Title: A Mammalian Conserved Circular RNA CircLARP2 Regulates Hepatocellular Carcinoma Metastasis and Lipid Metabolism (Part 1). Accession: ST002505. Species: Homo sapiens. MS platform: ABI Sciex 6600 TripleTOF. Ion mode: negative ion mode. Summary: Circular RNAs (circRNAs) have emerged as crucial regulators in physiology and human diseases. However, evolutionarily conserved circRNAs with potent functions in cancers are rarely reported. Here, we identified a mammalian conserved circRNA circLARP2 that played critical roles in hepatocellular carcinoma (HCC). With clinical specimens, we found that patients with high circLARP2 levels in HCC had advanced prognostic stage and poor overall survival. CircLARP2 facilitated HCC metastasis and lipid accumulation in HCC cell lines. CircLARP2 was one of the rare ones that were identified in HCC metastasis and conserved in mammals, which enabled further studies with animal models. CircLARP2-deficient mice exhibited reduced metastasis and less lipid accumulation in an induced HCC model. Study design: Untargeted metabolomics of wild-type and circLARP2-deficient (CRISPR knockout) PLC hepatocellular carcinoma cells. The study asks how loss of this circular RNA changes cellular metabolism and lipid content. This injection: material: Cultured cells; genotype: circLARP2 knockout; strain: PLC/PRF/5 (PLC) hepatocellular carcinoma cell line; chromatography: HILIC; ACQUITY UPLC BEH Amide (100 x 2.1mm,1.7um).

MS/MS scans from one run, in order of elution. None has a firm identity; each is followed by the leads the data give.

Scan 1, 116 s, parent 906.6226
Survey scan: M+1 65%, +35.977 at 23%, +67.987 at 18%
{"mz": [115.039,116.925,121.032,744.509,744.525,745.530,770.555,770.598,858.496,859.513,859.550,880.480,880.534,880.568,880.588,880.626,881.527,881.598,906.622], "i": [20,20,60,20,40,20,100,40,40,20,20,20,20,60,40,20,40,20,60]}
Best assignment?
Tentative composition C51H89NO10P-. Some main peaks are unassigned, so the spectrum may be mixed.

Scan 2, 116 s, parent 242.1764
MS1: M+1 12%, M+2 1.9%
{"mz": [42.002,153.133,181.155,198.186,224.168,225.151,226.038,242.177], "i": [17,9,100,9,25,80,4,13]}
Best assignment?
Ion formula C13H24NO3-; adduct and structure open. A better scan would help confirm this.

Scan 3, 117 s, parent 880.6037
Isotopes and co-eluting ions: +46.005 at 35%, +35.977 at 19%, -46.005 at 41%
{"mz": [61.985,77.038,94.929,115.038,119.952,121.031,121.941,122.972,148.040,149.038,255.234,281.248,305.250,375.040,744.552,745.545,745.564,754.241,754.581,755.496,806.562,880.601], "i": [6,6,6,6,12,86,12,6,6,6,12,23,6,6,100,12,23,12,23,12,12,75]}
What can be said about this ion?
Tentative composition C49H87NO10P-. A better scan would help confirm this. (p = 0.80).
Peak formulas, by exact mass: m/z 121.031 C7H5O2- | m/z 148.040 C8H6NO2- | m/z 255.234 C16H31O2- | m/z 281.248 C18H33O2- | m/z 305.250 C20H33O2- | m/z 880.601 C49H87NO10P- precursor

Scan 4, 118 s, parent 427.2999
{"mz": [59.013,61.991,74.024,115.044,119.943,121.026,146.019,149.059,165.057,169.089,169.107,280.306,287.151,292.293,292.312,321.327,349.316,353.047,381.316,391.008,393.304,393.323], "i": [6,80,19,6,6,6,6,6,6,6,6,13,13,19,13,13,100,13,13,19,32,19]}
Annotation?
Low-mass fragments fit 74.024 C2H4NO2-, 59.013 C2H3O2-. No confident formula. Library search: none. The spectrum may be mixed.

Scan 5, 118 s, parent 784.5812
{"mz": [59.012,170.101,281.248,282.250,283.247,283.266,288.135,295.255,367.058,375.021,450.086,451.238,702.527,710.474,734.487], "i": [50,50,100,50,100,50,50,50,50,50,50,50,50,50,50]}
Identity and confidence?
Tentative composition C44H83NO8P-. A better scan would help confirm this.

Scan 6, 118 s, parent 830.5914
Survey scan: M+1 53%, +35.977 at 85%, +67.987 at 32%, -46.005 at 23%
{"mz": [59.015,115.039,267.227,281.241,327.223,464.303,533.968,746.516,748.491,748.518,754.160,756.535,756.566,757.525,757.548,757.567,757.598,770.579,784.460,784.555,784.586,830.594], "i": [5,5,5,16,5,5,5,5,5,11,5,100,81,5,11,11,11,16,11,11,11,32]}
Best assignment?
Ion formula C45H85NO10P-; adduct and structure open.

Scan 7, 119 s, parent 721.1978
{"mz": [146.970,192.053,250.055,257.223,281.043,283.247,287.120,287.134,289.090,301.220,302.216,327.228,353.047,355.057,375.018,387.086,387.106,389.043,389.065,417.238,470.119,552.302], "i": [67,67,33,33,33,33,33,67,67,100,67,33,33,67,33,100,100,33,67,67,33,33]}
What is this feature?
Tentative composition C30H34BrN12O5-. A better scan would help confirm this. (p = 0.81) The spectrum may be mixed.
Peak formulas, by exact mass: m/z 192.053 C7H6N5O2- | m/z 250.055 C8H17BrN3O-
Structure candidates for C30H35BrN12O5 [M-H]-, most likely first: Brostallicin, C=C(Br)C(=O)Nc1cc(C(=O)Nc2cc(C(=O)Nc3cc(C(=O)Nc4cc(C(=O)NCCNC(=N)N)n(C)c4)n(C)c3)n(C)c2)n(C)c1: 0.18 | none of these: 0.82

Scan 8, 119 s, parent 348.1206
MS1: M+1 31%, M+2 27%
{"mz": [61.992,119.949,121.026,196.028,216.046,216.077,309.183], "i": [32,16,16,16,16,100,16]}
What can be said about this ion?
Tentative composition C16H18N3O6-. A better scan would help confirm this. (p = 0.82).
Peak formulas, by exact mass: m/z 121.026 C2H5N2O4- | m/z 216.077 C11H10N3O2-

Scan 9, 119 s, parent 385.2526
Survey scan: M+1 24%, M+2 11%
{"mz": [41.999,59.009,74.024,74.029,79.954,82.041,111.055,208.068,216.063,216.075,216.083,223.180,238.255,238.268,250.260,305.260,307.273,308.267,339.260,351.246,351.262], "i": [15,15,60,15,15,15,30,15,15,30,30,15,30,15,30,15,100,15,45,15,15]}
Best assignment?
Ion C20H37N2O3S-, likely [M-H]- of C20H38N2O3S; structure open. Class: Carboxylic acids and derivatives. A better scan would help confirm this. (p = 0.80).
Peak formulas, by exact mass: m/z 41.999 CNO- | m/z 74.024 C2H4NO2- | m/z 223.180 C13H23N2O- | m/z 238.255 C16H32N- | m/z 305.260 C19H33N2O- (loss of CH4O2S) | m/z 307.273 C19H35N2O- (loss of CH2O2S) | m/z 351.262 C20H35N2O3- (loss of H2S)

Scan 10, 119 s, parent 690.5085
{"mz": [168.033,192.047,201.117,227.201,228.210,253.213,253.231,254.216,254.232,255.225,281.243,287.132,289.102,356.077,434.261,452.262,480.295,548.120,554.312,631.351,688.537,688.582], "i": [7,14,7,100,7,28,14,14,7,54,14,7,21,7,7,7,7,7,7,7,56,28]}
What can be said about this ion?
Tentatively the lipid PE 32:0 (C37H74NO8P, [M-H]-). (p = 0.68) The spectrum may be mixed.
Peak formulas, by exact mass: m/z 227.201 C14H27O2-

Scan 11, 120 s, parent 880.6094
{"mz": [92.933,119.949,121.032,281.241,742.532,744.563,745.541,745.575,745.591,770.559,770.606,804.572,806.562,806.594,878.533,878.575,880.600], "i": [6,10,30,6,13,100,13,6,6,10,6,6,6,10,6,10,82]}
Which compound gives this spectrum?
Tentative composition C49H87NO10P-.

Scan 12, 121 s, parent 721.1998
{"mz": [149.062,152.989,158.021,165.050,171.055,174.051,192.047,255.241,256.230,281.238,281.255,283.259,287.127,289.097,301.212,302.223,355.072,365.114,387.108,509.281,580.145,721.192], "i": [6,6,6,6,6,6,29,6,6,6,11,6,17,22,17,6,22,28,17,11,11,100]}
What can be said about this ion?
Tentative composition C30H34BrN12O5-. A better scan would help confirm this. (p = 0.84) The spectrum may be mixed.
Peak formulas, by exact mass: m/z 149.062 C9H9O2- | m/z 302.223 C18H28N3O- | m/z 721.192 C30H34BrN12O5- precursor
Structure candidates for C30H35BrN12O5 [M-H]-, most likely first: Brostallicin, C=C(Br)C(=O)Nc1cc(C(=O)Nc2cc(C(=O)Nc3cc(C(=O)Nc4cc(C(=O)NCCNC(=N)N)n(C)c4)n(C)c3)n(C)c2)n(C)c1: 0.18 | none of these: 0.82

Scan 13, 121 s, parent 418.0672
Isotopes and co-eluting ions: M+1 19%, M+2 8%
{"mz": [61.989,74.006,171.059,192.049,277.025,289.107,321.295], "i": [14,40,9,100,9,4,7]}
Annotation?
Ranked ion formulas (unconfirmed): C16H15F3N3O5S- (91% of fragment height). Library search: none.

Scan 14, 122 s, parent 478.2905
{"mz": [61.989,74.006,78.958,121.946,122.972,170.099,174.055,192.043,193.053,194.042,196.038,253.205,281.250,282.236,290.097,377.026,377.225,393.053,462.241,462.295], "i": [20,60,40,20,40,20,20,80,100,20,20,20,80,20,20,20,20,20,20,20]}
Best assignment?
Tentative composition C23H45NO7P-. A better scan would help confirm this. (p = 0.72).
Peak formulas, by exact mass: m/z 78.958 O3P- | m/z 192.043 C6H11NO4P- | m/z 196.038 C5H11NO5P- | m/z 281.250 C18H33O2- | m/z 377.225 C22H34O3P-

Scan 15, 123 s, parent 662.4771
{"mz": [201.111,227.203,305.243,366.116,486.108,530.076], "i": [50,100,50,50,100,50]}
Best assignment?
Tentative composition C35H69NO8P-. A better scan would help confirm this. The spectrum may be mixed.
